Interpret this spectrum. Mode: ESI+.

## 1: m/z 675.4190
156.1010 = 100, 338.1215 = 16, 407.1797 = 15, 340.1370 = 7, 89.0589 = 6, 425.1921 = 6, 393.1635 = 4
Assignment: Ion formula probably C37H59N2O9+. This ion alone may not settle the call. Estimated probability 0.57. Retention 383 s.
Peak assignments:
156.1010 = C8H14NO2+
338.1215 = C16H20NO7+
340.1370 = C16H22NO7+
393.1635 = C19H25N2O7+
407.1797 = C20H27N2O7+

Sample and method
Source given for the study: environmental samples
Acquired on: LTQ Orbitrap Elite
Material: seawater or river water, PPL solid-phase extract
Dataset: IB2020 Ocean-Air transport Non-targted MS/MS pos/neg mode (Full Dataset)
